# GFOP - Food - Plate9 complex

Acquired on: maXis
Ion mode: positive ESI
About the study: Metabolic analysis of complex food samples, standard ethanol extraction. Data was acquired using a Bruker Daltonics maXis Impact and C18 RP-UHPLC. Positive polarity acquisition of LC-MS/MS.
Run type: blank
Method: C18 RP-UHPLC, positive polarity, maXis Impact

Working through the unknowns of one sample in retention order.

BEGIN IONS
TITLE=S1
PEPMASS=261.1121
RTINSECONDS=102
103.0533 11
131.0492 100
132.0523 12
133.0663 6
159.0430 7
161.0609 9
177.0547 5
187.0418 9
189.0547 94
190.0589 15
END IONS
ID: Tentatively Isomeranzin, COc1ccc2ccc(=O)oc2c1CC(=O)C(C)C or a related isomer (C15H16O4, [M+H]+). Likely class: Coumarins and derivatives.
Annotated peaks: 189.0547: C11H9O3+ loss of C4H8O; 177.0547: C10H9O3+ loss of C5H8O; 161.0609: C10H9O2+; 133.0663: C9H9O+; 131.0492: C9H7O+
Chance of each structure: Meranzin, COc1ccc2ccc(=O)oc2c1CC(O)C(C)(C)O as [M+H-H2O]+ 0.13; Isomeranzin, COc1ccc2ccc(=O)oc2c1CC(=O)C(C)C as [M+H]+ 0.09; Meranzin, COc1ccc2ccc(=O)oc2c1CC1OC1(C)C as [M+H]+ 0.08; not listed 0.70

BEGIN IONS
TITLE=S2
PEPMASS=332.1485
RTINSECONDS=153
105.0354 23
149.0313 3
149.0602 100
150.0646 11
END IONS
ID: Likely Diethylene glycol dibenzoate, O=C(OCCOCCOC(=O)c1ccccc1)c1ccccc1 or a close isomer (C18H18O5, [M+NH4]+). Likely class: Benzene and substituted derivatives.
Annotated peaks: 149.0602: C9H9O2+
Chance of each structure for C18H18O5 [M+NH4]+: Diethylene glycol dibenzoate, O=C(OCCOCCOC(=O)c1ccccc1)c1ccccc1 0.49; not listed 0.51

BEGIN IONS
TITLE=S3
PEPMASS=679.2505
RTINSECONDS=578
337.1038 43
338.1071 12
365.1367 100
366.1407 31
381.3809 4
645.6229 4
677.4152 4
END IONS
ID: Tentative formulas, best first: C35H39N2O12+ 0.09. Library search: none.

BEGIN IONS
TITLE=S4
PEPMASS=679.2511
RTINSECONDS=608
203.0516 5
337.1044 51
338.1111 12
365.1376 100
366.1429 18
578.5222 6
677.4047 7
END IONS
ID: Tentative formulas, best first: C35H39N2O12+ 0.08. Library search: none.

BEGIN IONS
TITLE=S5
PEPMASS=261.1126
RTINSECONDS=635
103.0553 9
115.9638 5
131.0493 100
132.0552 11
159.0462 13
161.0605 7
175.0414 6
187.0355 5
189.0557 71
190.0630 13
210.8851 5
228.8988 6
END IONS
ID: Tentatively Isomeranzin, COc1ccc2ccc(=O)oc2c1CC(=O)C(C)C or a related isomer (C15H16O4, [M+H]+). Likely class: Coumarins and derivatives.
Annotated peaks: 190.0630: C11H10O3+•; 189.0557: C11H9O3+ loss of C4H8O; 161.0605: C10H9O2+; 131.0493: C9H7O+; 103.0553: C8H7+
Chance of each structure: Meranzin, COc1ccc2ccc(=O)oc2c1CC(O)C(C)(C)O as [M+H-H2O]+ 0.13; Isomeranzin, COc1ccc2ccc(=O)oc2c1CC(=O)C(C)C as [M+H]+ 0.09; Meranzin, COc1ccc2ccc(=O)oc2c1CC1OC1(C)C as [M+H]+ 0.08; not listed 0.70

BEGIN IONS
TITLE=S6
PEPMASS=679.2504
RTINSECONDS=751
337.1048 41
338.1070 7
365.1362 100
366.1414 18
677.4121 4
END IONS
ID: Tentative formulas, best first: C35H39N2O12+ 0.09. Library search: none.

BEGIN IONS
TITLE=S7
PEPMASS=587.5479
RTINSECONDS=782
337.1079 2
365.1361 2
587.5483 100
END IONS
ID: Composition C36H72N2NaO2+; not identified further. Another ion of the same compound would help confirm this.

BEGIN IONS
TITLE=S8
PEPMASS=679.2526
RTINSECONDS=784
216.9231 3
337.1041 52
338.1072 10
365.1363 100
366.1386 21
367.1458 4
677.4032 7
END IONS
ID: Tentative formulas, best first: C38H40NaO10+ 0.30. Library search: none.

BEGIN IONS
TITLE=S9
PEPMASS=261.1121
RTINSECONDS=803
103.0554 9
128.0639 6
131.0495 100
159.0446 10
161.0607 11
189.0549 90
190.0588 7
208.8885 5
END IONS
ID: Tentatively Isomeranzin, COc1ccc2ccc(=O)oc2c1CC(=O)C(C)C or a related isomer (C15H16O4, [M+H]+). Likely class: Coumarins and derivatives.
Annotated peaks: 189.0549: C11H9O3+ loss of C4H8O; 161.0607: C10H9O2+; 159.0446: C10H7O2+; 131.0495: C9H7O+; 103.0554: C8H7+
Chance of each structure: Meranzin, COc1ccc2ccc(=O)oc2c1CC(O)C(C)(C)O as [M+H-H2O]+ 0.13; Isomeranzin, COc1ccc2ccc(=O)oc2c1CC(=O)C(C)C as [M+H]+ 0.09; Meranzin, COc1ccc2ccc(=O)oc2c1CC1OC1(C)C as [M+H]+ 0.08; not listed 0.70
